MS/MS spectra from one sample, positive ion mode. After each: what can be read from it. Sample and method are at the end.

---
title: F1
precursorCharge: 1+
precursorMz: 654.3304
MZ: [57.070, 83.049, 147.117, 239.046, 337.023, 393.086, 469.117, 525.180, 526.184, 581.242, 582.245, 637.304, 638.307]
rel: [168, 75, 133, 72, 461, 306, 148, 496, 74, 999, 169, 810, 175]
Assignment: [M+NH4]+ of C33H50O8P2; best candidate, uncertain: CC(C)(C)c1ccc(OP2(=O)OCC3(CO2)COP(=O)(Oc2ccc(C(C)(C)C)cc2C(C)(C)C)OC3)c(C(C)(C)C)c1. Class: Organic phosphoric acids and derivatives. Confidence 0.65. It comes off at 495 s.
Ranked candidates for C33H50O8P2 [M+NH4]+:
CC(C)(C)c1ccc(OP2(=O)OCC3(CO2)COP(=O)(Oc2ccc(C(C)(C)C)cc2C(C)(C)C)OC3)c(C(C)(C)C)c1 65%
not listed 35%
Peak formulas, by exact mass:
637.304 C33H51O8P2+ loss of NH3
581.242 C29H43O8P2+ loss of C4H11N
525.180 C25H35O8P2+
469.117 C21H27O8P2+
393.086 C15H23O8P2+
337.023 C11H15O8P2+
239.046 C11H12O4P+
147.117 C11H15+
83.049 C5H7O+
57.070 C4H9+

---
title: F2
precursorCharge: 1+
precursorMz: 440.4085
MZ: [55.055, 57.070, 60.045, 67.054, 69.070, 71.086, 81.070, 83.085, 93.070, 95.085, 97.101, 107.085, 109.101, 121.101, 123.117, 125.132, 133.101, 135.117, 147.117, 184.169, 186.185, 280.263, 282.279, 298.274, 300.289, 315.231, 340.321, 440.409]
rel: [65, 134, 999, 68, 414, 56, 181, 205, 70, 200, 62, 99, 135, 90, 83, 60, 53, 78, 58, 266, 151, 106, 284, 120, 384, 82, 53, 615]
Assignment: Formula candidates: C27H54NO3+, score 0.72. The first would be C27H53NO3 as [M+H]+. If C27H54NO3+: assigned ions: 340.321 C21H42NO2+, 300.289 C18H38NO2+, 298.274 C18H36NO2+, 282.279 C18H36NO+, 280.263 C18H34NO+, 186.185 C11H24NO+, 184.169 C11H22NO+, 147.117 C11H15+, 135.117 C10H15+, 133.101 C10H13+, 125.132 C9H17+, 109.101 C8H13+, 107.085 C8H11+, 97.101 C7H13+, 95.085 C7H11+, 93.070 C7H9+, 83.085 C6H11+, 81.070 C6H9+, 71.086 C5H11+, 69.070 C5H9+, 67.054 C5H7+, 60.045 C2H6NO+, 57.070 C4H9+, 55.055 C4H7+. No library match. It comes off at 496 s.

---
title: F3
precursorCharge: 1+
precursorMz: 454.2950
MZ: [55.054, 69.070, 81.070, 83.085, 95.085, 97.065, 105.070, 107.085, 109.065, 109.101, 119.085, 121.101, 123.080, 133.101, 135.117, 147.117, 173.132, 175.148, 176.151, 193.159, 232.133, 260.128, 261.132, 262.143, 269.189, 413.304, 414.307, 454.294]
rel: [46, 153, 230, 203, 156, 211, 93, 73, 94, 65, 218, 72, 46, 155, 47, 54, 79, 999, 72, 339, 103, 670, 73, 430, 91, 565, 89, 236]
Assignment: By mass alone: 173.132 C13H17+, 147.117 C11H15+, 133.101 C10H13+, 119.085 C9H11+, 109.101 C8H13+, 109.065 C7H9O+, 107.085 C8H11+, 105.070 C8H9+, 97.065 C6H9O+, 95.085 C7H11+, 83.085 C6H11+, 81.070 C6H9+, 69.070 C5H9+. Formula: undetermined. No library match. It comes off at 499 s.

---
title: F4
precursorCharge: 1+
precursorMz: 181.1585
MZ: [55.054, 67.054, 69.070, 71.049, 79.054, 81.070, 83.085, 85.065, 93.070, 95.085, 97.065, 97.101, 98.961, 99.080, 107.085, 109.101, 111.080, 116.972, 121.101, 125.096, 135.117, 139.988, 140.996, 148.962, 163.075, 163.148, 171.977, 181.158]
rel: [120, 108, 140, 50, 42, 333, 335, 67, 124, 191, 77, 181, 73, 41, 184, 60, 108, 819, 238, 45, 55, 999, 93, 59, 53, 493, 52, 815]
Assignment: Composition C12H21O+; not identified further. Confidence 1.00. It comes off at 507 s.
Peak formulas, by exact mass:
181.158 precursor
163.148 C12H19+ loss of H2O
135.117 C10H15+ loss of C2H6O
125.096 C8H13O+ loss of C4H8
111.080 C7H11O+ loss of C5H10
109.101 C8H13+ loss of C4H8O
107.085 C8H11+ loss of C4H10O
99.080 C6H11O+ loss of C6H10
97.101 C7H13+ loss of C5H8O
97.065 C6H9O+ loss of C6H12
95.085 C7H11+ loss of C5H10O
93.070 C7H9+ loss of C5H12O
85.065 C5H9O+ loss of C7H12
83.085 C6H11+ loss of C6H10O
81.070 C6H9+
79.054 C6H7+
71.049 C4H7O+
69.070 C5H9+
67.054 C5H7+
55.054 C4H7+

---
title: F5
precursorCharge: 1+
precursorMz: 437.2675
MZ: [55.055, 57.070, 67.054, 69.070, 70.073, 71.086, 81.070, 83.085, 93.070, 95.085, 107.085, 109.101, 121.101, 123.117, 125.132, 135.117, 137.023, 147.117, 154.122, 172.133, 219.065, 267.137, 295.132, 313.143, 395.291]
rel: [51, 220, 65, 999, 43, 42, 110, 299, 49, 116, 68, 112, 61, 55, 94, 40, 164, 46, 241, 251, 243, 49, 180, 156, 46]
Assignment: By mass alone: 172.133 C9H18NO2+, 154.122 C9H16NO+, 125.132 C9H17+, 109.101 C8H13+, 107.085 C8H11+, 95.085 C7H11+, 83.085 C6H11+, 81.070 C6H9+, 69.070 C5H9+, 67.054 C5H7+, 57.070 C4H9+, 55.055 C4H7+. Formula candidates: C20H41N2O6S+, score 0.21. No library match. It comes off at 510 s.

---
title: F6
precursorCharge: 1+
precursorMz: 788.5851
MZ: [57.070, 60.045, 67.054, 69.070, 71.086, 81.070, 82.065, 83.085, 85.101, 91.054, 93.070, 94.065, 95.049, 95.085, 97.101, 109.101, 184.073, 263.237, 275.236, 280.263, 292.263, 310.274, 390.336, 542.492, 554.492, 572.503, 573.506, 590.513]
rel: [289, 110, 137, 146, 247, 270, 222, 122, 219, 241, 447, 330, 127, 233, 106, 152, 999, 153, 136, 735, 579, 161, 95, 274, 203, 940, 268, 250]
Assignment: By mass alone: 109.101 C8H13+, 97.101 C7H13+, 95.085 C7H11+, 95.049 C6H7O+, 94.065 C6H8N+, 93.070 C7H9+, 91.054 C7H7+, 85.101 C6H13+, 83.085 C6H11+, 82.065 C5H8N+, 81.070 C6H9+, 71.086 C5H11+, 69.070 C5H9+, 67.054 C5H7+, 60.045 C2H6NO+, 57.070 C4H9+. Formula: undetermined. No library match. It comes off at 512 s.

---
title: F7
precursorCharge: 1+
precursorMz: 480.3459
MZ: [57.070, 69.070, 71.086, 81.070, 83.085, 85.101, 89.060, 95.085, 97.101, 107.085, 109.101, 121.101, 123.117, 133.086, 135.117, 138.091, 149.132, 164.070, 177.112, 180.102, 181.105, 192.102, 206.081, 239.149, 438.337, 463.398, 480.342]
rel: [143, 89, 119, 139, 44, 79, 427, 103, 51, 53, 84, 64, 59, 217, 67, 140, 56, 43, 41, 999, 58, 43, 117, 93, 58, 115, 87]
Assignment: Ion formula probably C31H46NO3+. Another ion of the same compound would help confirm this. Confidence 0.57. It comes off at 527 s.
Peak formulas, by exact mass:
480.342 precursor
438.337 C29H44NO2+ loss of C2H2O
206.081 C11H12NO3+
192.102 C11H14NO2+
180.102 C10H14NO2+
164.070 C9H10NO2+
149.132 C11H17+
138.091 C8H12NO+
135.117 C10H15+
109.101 C8H13+
107.085 C8H11+
97.101 C7H13+
95.085 C7H11+
85.101 C6H13+
83.085 C6H11+
81.070 C6H9+
71.086 C5H11+
69.070 C5H9+
57.070 C4H9+

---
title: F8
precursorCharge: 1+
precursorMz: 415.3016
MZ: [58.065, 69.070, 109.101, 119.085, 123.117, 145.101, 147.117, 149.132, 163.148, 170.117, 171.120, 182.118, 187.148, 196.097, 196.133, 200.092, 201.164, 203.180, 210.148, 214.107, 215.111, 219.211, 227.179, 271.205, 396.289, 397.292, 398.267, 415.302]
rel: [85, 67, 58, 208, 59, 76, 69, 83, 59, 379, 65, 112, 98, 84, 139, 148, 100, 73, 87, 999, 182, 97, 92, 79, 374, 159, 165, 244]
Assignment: By mass alone: 170.117 C9H16NO2+, 163.148 C12H19+, 149.132 C11H17+, 147.117 C11H15+, 145.101 C11H13+, 119.085 C9H11+, 109.101 C8H13+, 69.070 C5H9+, 58.065 C3H8N+. Formula: undetermined. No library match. It comes off at 540 s.

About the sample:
Organism or sample type: Alternaria
MS platform: Q Exactive
Method: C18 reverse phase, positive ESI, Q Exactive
Material: fungal culture extract
Time: 3 weeks
Extract: ethyl acetate
Project: Chemical and Genetic Fungal Diversity
Repository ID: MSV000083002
